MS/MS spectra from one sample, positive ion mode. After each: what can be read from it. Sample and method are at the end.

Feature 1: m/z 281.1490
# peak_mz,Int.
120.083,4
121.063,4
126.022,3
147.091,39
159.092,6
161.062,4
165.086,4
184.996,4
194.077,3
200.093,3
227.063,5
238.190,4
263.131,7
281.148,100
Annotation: [M+H]+ of C14H20N2O4; a weak lead is Tyrosyl-Valine, CC(C)C(NC(=O)C(N)Cc1ccc(O)cc1)C(=O)O or something close to it. A better scan would help confirm this. Retention 1.5 min.
Possible structures for C14H20N2O4 [M+H]+ (probability): Tyrosyl-Valine, CC(C)C(NC(=O)C(N)Cc1ccc(O)cc1)C(=O)O 0.18 | CCCC(NC(=O)C(N)Cc1ccc(O)cc1)C(=O)O (in silico) 0.03 | other 0.79

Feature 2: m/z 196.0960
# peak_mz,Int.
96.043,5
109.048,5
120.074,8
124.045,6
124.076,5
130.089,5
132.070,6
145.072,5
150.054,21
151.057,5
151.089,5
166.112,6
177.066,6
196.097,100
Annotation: Losses from the precursor: C2H6O to 150.054. Best ion formula, uncertain: C10H14NO3+. Retention 1.3 min.

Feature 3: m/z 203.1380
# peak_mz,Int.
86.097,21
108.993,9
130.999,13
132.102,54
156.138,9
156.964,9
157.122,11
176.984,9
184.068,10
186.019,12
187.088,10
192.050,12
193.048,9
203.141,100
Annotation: By mass alone: 156.138 C9H18NO+, 132.102 C6H14NO2+. Retention 1.1 min.

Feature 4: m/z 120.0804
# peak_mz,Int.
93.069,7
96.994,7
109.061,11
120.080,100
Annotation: Losses from the precursor: HCN to 93.069. Best ion formula, uncertain: C8H10N+. Retention 1.1 min.

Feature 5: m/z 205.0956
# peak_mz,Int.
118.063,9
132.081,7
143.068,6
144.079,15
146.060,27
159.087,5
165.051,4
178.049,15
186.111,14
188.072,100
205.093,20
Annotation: Ion formula C11H13N2O2+; adduct and structure open. A better scan would help confirm this. Retention 1.3 min.

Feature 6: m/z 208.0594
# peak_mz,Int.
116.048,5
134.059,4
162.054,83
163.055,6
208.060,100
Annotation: Losses from the precursor: CH2O2 to 162.054. Likely formula C10H9NO4 ([M+H]+, ion C10H10NO4+). A better scan would help confirm this. Retention 1.5 min.
Possible structures for C10H9NO4 [M+H]+ (probability): 2-(6-hydroxy-2-oxo-1,3-dihydroindol-3-yl)acetic acid, O=C(O)CC1C(=O)Nc2cc(O)ccc21 0.07 | 2-(7-hydroxy-2-oxo-1,3-dihydroindol-3-yl)acetic acid, O=C(O)CC1C(=O)Nc2c(O)cccc21 0.06 | 2-(5-hydroxy-2-oxo-1,3-dihydroindol-3-yl)acetic acid, O=C(O)CC1C(=O)Nc2ccc(O)cc21 (in silico) 0.04 | other 0.83

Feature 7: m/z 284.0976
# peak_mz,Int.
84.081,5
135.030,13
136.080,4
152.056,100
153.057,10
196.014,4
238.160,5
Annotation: Losses from the precursor: C5H8O4 to 152.056. [M+H]+ of C10H13N5O5; a weak lead is Guanosine, Nc1nc2c(ncn2C2OC(CO)C(O)C2O)c(=O)[nH]1 or something close to it. Retention 1.0 min.
Possible structures for C10H13N5O5 [M+H]+ (probability): Guanosine, Nc1nc2c(ncn2C2OC(CO)C(O)C2O)c(=O)[nH]1 0.12 | Crotonoside, Nc1nc(O)nc2c1ncn2C1OC(CO)C(O)C1O 0.05 | other 0.83

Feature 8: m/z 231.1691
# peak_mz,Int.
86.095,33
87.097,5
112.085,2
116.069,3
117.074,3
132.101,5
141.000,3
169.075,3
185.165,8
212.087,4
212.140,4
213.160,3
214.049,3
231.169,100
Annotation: Likely formula C11H22N2O3 ([M+H]+, ion C11H23N2O3+). Retention 1.3 min.

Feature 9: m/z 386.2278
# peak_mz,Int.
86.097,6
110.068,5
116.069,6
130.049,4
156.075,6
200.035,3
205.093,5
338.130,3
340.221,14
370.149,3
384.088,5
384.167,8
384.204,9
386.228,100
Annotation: Losses from the precursor: CH2O2 to 340.221. By mass alone: 130.049 C5H8NO3+, 86.097 C5H12N+. Retention 1.5 min.

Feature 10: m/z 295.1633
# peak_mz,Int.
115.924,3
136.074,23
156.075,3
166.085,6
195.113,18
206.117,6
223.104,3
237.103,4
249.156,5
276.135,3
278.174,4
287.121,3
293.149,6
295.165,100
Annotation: Losses from the precursor: CH2O2 to 249.156. Best ion formula, uncertain: C15H23N2O4+. A better scan would help confirm this. Retention 1.5 min.

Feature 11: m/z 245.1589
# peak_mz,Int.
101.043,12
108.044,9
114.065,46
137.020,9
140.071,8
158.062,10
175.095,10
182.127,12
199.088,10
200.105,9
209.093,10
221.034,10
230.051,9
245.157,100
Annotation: By mass alone: 114.065 C4H8N3O+. Retention 1.4 min.

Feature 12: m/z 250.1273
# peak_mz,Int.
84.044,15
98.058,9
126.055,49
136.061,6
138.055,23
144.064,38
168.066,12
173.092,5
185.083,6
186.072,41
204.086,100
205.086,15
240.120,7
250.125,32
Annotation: Losses from the precursor: C2H6O to 204.086. By mass alone: 144.064 C6H10NO3+, 84.044 C4H6NO+. Retention 1.1 min.

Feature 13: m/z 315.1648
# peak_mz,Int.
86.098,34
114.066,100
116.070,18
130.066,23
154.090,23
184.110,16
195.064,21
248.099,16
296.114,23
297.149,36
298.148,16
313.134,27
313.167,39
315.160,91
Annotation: By mass alone: 116.070 C5H10NO2+, 114.066 C4H8N3O+. Retention 1.3 min.

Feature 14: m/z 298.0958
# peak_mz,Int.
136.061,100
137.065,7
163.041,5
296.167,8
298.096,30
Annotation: [M+H]+ of C11H15N5O3S; a weak lead is 5'-methylthioadenosine, CSCC1OC(n2cnc3c(N)ncnc32)C(O)C1O or something close to it. Retention 1.4 min.
Possible structures for C11H15N5O3S [M+H]+ (probability): 5'-methylthioadenosine, CSCC1OC(n2cnc3c(N)ncnc32)C(O)C1O 0.36 | other 0.64

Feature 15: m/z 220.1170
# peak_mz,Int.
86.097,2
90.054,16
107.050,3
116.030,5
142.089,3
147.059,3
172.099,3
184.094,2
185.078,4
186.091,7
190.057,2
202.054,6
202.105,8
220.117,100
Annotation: Losses from the precursor: H2O + NH3 to 185.078. Best ion formula, uncertain: C9H18NO5+. Retention 1.3 min.

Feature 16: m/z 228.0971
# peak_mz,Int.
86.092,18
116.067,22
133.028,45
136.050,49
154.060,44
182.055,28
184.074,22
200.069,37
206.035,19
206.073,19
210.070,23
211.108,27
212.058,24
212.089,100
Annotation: Losses from the precursor: C2H6O to 182.055. By mass alone: 154.060 C6H8N3O2+. Retention 1.3 min.

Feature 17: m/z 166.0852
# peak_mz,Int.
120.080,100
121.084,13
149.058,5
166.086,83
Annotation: Losses from the precursor: CH2O2 to 120.080. Likely Phenylalanine, NC(Cc1ccccc1)C(=O)O (C9H11NO2, [M+H]+). A better scan would help confirm this. Retention 1.1 min.
Possible structures for C9H11NO2 [M+H]+ (probability): Phenylalanine, NC(Cc1ccccc1)C(=O)O 0.79 | other 0.21

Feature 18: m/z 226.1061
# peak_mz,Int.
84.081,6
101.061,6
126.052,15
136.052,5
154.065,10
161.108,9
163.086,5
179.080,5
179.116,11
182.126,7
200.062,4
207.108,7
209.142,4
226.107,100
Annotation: Best ion formula, uncertain: C11H16NO4+. A better scan would help confirm this. Retention 1.3 min.

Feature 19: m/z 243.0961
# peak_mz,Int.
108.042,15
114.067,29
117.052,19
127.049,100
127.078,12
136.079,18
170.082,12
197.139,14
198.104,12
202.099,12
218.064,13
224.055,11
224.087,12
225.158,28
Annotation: Ion formula C10H15N2O5+; adduct and structure open. A better scan would help confirm this. Retention 1.2 min.

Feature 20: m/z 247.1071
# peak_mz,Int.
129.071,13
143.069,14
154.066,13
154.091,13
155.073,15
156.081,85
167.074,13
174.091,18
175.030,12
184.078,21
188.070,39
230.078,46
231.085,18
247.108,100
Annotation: Unassigned. Retention 1.5 min.

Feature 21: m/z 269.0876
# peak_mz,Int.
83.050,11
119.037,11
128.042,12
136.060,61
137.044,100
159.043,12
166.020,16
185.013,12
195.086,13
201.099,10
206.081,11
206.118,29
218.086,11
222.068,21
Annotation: Losses from the precursor: C2H2O3 to 195.086. [M+H]+ of C10H12N4O5; a weak lead is Allopurinol riboside, OCC1OC(n2ncc3c(O)ncnc32)C(O)C1O or something close to it. Retention 1.0 min.
Possible structures for C10H12N4O5 [M+H]+ (probability): Allopurinol riboside, OCC1OC(n2ncc3c(O)ncnc32)C(O)C1O 0.35 | Inosine, O=c1nc[nH]c2c1ncn2C1OC(CO)C(O)C1O 0.07 | other 0.58

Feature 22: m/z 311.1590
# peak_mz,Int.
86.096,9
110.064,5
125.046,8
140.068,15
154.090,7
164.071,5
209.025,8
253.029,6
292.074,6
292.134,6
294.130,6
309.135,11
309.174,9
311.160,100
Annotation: Best ion formula, uncertain: C15H23N2O5+. This spectrum alone may not be enough to confirm it. Retention 1.4 min.

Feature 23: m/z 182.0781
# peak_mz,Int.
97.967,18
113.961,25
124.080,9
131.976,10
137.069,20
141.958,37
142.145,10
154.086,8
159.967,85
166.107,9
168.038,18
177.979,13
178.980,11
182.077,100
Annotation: Likely inorganic or metal-containing ion. A better scan would help confirm this. Retention 1.2 min.

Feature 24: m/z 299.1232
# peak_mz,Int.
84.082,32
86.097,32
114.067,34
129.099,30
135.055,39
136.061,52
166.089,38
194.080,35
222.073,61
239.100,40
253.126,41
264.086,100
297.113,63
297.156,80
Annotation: Losses from the precursor: H2O + NH3 to 264.086. By mass alone: 136.061 C5H6N5+. Retention 1.4 min.

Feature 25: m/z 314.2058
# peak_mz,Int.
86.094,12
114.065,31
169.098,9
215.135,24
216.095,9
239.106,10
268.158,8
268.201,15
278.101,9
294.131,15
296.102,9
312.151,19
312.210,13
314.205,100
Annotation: Losses from the precursor: CH2O2 to 268.201. By mass alone: 114.065 C4H8N3O+. Retention 1.4 min.

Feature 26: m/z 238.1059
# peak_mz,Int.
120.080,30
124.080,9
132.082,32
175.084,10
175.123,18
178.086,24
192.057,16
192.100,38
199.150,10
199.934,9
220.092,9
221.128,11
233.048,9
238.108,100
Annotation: Losses from the precursor: CH2O2 to 192.100. Ion formula C12H16NO4+; adduct and structure open. A better scan would help confirm this. Retention 1.2 min.

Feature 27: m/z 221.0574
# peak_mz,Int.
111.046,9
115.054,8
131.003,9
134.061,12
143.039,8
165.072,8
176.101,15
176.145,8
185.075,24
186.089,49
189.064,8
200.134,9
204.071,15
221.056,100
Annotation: By mass alone: 115.054 C9H7+. Retention 1.3 min.

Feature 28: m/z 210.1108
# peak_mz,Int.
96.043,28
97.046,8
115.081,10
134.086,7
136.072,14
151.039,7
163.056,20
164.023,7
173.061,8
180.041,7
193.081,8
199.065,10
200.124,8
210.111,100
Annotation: Best ion formula, uncertain: C11H16NO3+. A better scan would help confirm this. Retention 1.5 min.

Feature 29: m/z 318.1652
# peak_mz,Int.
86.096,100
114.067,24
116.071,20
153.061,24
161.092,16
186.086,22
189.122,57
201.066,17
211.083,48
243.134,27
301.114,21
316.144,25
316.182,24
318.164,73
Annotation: Losses from the precursor: C5H7NO3 to 189.122. Best ion formula, uncertain: C13H24N3O6+. This spectrum alone may not be enough to confirm it. Retention 1.3 min.

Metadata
Source: Mus musculus
Instrument: maXis
Treatment: poly I:C, no Streptococcus
Material: feces
Study: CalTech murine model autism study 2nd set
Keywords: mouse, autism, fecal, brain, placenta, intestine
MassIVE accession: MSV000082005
